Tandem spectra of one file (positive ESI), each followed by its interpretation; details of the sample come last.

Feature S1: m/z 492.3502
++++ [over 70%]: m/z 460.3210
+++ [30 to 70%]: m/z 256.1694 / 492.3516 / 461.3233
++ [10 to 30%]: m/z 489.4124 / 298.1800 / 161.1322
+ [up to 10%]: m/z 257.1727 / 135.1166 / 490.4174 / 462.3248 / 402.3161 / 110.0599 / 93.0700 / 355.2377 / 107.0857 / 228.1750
By mass alone: 161.1322 C12H17+, 110.0599 C6H8NO+, 107.0857 C8H11+, 93.0700 C7H9+. Formula: undetermined. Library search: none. Eluted at 17.4 min.

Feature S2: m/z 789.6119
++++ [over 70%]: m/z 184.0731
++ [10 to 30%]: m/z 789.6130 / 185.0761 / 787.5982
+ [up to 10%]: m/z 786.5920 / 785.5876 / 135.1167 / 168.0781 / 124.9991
Ion formula probably C43H86N2O8P+. This ion alone may not settle the call. Eluted at 17.4 min.
Peak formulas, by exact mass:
  168.0781 C5H15NO3P+
  184.0731 C5H15NO4P+
  789.6130 C43H86N2O8P+ (precursor)

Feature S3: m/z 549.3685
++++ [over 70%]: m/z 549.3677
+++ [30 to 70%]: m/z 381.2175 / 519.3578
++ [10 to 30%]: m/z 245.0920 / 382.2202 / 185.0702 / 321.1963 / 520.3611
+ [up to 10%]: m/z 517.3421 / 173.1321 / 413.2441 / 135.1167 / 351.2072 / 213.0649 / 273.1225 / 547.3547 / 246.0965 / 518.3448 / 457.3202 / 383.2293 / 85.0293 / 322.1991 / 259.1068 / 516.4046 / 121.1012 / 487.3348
Neutral losses: CH2O to 519.3578, CH4O to 517.3421. By mass alone: 173.1321 C13H17+. Tentative formulas, best first: C34H49N2O4+ (score 0.15, explains 76%). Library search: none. Eluted at 17.4 min.

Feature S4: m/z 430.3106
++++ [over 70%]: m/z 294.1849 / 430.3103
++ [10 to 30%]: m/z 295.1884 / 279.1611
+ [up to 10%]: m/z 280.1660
Tentative formulas, best first: C30H40NO+ (score 0.41, explains 63%). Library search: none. Eluted at 17.4 min.

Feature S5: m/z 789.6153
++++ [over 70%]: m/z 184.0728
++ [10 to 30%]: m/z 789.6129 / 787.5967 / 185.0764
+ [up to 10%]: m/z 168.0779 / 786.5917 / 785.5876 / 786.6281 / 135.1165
A weak lead: PC 36:1, C44H86NO8P, [M+H]+. What was isolated is the M+1 isotope of that ion. Eluted at 17.5 min.

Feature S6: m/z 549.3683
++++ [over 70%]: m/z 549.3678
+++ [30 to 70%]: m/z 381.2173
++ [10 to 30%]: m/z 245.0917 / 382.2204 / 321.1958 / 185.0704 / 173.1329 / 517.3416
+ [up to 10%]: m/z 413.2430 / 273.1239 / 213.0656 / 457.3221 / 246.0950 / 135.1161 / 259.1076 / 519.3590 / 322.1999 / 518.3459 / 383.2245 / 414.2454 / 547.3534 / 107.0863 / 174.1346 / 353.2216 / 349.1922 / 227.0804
Neutral losses: CH4O to 517.3416. By mass alone: 173.1329 C13H17+. Tentative formulas, best first: C34H49N2O4+ (score 0.25, explains 81%). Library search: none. Eluted at 17.5 min.

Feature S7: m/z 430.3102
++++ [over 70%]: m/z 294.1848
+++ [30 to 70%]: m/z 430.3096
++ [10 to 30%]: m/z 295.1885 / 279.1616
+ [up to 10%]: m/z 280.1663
Tentative formulas, best first: C30H40NO+ (score 0.88, explains 70%). The first would be C30H39NO as [M+H]+. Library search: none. Eluted at 17.5 min.

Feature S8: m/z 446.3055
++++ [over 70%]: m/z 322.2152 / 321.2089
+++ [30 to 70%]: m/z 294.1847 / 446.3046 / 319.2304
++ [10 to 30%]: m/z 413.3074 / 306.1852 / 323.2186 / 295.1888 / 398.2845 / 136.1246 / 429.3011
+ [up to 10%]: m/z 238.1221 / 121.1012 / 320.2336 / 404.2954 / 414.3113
Tentative formulas, best first: C30H40NO2+ (score 0.68, explains 82%). The first would be C30H39NO2 as [M+H]+. Assuming C30H40NO2+: assigned ions: 404.2954 C28H38NO+, 398.2845 C29H36N+, 322.2152 C22H28NO+, 306.1852 C21H24NO+, 294.1847 C20H24NO+, 238.1221 C16H16NO+. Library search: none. Eluted at 17.5 min.

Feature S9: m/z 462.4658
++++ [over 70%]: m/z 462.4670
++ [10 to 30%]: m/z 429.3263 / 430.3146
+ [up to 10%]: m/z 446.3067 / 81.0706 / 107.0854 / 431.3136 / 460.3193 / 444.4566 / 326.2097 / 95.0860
Ion formula probably C31H60NO+. Eluted at 17.6 min.

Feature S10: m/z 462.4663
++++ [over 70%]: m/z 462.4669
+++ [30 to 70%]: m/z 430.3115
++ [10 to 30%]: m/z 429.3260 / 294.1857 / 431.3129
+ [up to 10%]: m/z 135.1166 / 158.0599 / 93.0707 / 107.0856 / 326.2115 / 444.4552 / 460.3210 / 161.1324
Neutral losses: H2O to 444.4552. By mass alone: 161.1324 C12H17+, 107.0856 C8H11+. Formula: undetermined. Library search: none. Eluted at 17.6 min.

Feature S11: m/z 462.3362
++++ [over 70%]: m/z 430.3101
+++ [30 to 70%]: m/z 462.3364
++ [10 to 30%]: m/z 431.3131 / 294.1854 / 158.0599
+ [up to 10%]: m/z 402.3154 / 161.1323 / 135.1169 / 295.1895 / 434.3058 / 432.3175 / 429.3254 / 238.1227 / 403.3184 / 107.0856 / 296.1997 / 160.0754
Ion formula probably C31H44NO2+. Eluted at 17.7 min.
Peak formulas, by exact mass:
  107.0856 C8H11+
  158.0599 C10H8NO+
  161.1323 C12H17+
  238.1227 C16H16NO+
  294.1854 C20H24NO+
  402.3154 C29H40N+
  430.3101 C30H40NO+
  434.3058 C29H40NO2+
  462.3364 C31H44NO2+ (precursor)

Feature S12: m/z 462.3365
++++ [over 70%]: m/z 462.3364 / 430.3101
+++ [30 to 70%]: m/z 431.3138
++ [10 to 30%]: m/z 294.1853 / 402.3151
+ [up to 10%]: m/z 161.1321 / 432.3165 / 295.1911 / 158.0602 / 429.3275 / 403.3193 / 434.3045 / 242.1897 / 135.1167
Ion formula probably C31H44NO2+. Eluted at 17.7 min.
Peak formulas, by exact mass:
  161.1321 C12H17+
  294.1853 C20H24NO+
  402.3151 C29H40N+
  430.3101 C30H40NO+
  462.3364 C31H44NO2+ (precursor)

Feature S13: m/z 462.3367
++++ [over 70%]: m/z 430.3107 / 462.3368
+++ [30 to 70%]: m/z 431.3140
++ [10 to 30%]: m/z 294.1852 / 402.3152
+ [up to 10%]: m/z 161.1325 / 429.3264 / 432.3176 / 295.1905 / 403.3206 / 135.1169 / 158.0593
Ion formula probably C31H44NO2+. Eluted at 17.7 min.
Peak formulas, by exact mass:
  161.1325 C12H17+
  294.1852 C20H24NO+
  402.3152 C29H40N+
  430.3107 C30H40NO+
  462.3368 C31H44NO2+ (precursor)

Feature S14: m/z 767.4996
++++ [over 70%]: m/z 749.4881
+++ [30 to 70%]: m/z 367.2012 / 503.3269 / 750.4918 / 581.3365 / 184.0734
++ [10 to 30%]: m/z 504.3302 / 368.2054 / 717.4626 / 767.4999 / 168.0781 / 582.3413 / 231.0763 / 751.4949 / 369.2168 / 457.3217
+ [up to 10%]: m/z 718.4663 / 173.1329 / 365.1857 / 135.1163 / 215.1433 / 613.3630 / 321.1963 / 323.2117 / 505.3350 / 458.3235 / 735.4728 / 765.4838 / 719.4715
Neutral losses: H2O to 749.4881. By mass alone: 173.1329 C13H17+. Formula: undetermined. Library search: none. Eluted at 17.8 min.

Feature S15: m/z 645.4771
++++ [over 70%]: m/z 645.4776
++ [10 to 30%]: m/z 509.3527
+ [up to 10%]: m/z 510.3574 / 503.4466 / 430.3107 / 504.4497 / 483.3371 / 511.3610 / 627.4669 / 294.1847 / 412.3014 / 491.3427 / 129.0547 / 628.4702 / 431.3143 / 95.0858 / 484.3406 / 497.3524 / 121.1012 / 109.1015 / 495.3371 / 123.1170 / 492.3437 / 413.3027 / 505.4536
Neutral losses: H2O to 627.4669. By mass alone: 129.0547 C6H9O3+, 95.0858 C7H11+. Formula: undetermined. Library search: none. Eluted at 17.8 min.

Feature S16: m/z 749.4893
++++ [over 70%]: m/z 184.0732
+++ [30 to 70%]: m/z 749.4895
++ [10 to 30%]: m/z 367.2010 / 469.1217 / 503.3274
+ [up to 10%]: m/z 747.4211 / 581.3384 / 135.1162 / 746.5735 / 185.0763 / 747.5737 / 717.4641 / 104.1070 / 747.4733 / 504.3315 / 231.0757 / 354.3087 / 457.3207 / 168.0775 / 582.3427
By mass alone: 104.1070 C5H14NO+. Formula: undetermined. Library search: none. Eluted at 17.8 min.

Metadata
Organism or sample type: Dysidea (sponge)
Study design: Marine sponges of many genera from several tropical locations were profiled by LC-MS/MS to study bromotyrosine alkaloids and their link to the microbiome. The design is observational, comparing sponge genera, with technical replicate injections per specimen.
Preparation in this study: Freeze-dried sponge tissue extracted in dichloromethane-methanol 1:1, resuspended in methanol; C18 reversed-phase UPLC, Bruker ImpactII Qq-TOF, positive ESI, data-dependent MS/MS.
Material: frozen sponge tissue
Extract: dichloromethane-methanol (1:1)
Method: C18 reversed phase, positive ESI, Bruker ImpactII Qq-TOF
Setting: Solomon Islands
Title: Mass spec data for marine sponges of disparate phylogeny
Tags: Marine sponge, Natural products
